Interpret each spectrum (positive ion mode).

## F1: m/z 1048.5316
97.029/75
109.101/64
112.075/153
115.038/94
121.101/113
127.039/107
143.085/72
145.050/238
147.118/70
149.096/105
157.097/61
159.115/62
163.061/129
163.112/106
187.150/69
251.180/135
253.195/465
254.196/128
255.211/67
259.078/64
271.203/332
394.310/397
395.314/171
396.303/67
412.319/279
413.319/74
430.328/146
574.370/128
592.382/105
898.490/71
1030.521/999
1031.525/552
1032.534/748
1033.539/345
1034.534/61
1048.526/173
Ion C50H82NO22+, likely [M+H]+ of C50H81NO22; structure open. Likely class: Steroids and steroid derivatives. (p = 0.80). Retention time: 3.0 min.
Peaks:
- 1048.526 C50H82NO22+ precursor
- 1030.521 C50H80NO21+ (H2O lost)
- 394.310 C27H40NO+
- 255.211 C19H27+
- 253.195 C19H25+
- 251.180 C19H23+
- 187.150 C14H19+
- 163.112 C11H15O+
- 163.061 C6H11O5+
- 149.096 C10H13O+
- 147.118 C11H15+
- 145.050 C6H9O4+
- 143.085 C11H11+
- 127.039 C6H7O3+
- 121.101 C9H13+
- 115.038 C5H7O3+
- 112.075 C6H10NO+
- 109.101 C8H13+
- 97.029 C5H5O2+

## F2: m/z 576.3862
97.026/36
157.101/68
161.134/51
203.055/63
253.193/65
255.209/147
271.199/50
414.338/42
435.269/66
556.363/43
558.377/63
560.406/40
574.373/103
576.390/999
Best ion formula, uncertain: C33H54NO7+. Likely class: Steroids and steroid derivatives. This scan alone may not settle the call. (p = 0.86). Retention time: 3.2 min.
Peaks:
- 576.390 C33H54NO7+ precursor
- 558.377 C33H52NO6+ (H2O lost)
- 414.338 C27H44NO2+
- 255.209 C19H27+
- 203.055 C8H11O6+
- 161.134 C12H17+
- 157.101 C12H13+

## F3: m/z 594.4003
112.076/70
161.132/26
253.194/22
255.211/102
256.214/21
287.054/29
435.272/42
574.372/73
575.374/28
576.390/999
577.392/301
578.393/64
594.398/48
Best ion formula, uncertain: C33H56NO8+. Likely class: Steroids and steroid derivatives. (p = 0.77). Retention time: 3.0 min.
Peaks:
- 594.398 C33H56NO8+ precursor
- 576.390 C33H54NO7+ (H2O lost)
- 435.272 C25H39O6+
- 255.211 C19H27+
- 112.076 C6H10NO+

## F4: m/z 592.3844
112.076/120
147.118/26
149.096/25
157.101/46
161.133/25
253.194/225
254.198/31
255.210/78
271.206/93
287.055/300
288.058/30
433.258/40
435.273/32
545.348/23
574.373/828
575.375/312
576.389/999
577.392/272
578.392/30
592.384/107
Ion C33H54NO8+, likely [M+H]+ of C33H53NO8; structure open. Retention time: 3.0 min.

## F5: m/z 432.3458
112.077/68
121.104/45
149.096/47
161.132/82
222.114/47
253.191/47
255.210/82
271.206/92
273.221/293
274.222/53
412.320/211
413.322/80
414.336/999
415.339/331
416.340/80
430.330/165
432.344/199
[M+H]+ of C27H45NO3; a weak lead is CC1CNC2C(C)C3C(CC4C5CCC6CC(O)CCC6(C)C5CCC43C)OC2(O)C1 or something close to it. Likely class: Steroids and steroid derivatives. (p = 0.51). Retention time: 3.1 min.
Peaks:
- 432.344 C27H46NO3+ precursor
- 414.336 C27H44NO2+ (H2O lost)
- 273.221 C19H29O+
- 271.206 C19H27O+
- 255.210 C19H27+
- 222.114 C12H16NO3+
- 161.132 C12H17+
- 149.096 C10H13O+
- 112.077 C6H10NO+
Candidates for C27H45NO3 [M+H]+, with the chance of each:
- CC1CNC2C(C)C3C(CC4C5CCC6CC(O)CCC6(C)C5CCC43C)OC2(O)C1 35%
- CC1CNC2(CC1O)OC1CC3C4CCC5CC(O)CCC5(C)C4CCC3(C)C1C2C 6%
- Peimine, CC1CCC2N(C1)CC1C3CC4C(CC(O)C5CC(O)CCC54C)C3CCC1C2(C)O 3%
- other 56%

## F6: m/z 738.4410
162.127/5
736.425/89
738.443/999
Best ion formula, uncertain: C39H64NO12+. This scan alone may not settle the call. Retention time: 3.1 min.

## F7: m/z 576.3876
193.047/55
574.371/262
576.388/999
Ion formula C33H54NO7+; adduct and structure open. This scan alone may not settle the call. Retention time: 3.1 min.

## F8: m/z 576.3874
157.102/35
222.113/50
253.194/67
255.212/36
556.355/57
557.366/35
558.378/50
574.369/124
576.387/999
Best ion formula, uncertain: C33H54NO7+. (p = 0.50). Retention time: 3.1 min.
Peaks:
- 576.387 C33H54NO7+ precursor
- 558.378 C33H52NO6+ (H2O lost)
- 255.212 C19H27+
- 253.194 C19H25+
- 222.113 C12H16NO3+
- 157.102 C12H13+
Candidates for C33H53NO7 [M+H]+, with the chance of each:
- 3beta-{O-glucopyranosyloxy}-22alphaN-spirosol-5-ene, CC1CCC2(NC1)OC1CC3C4CC=C5CC(OC6OC(CO)C(O)C(O)C6O)CCC5(C)C4CCC3(C)C1C2C 24%
- CC1CCC2(OC1)OC1CC3C4CC=C5CC(OC6OC(CO)C(O)C(O)C6N)CCC5(C)C4CCC3(C)C1C2C 9%
- other 67%

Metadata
Species: Solanum lycopersicum
MS platform: maXis
Sample metadata: method: maXis QTOF, C18, positive mode; material: petiole
Data set: 3D Nightshade MaXis
Tags: Plant, Metabolomics, Untargeted Metabolomics, Nightshade
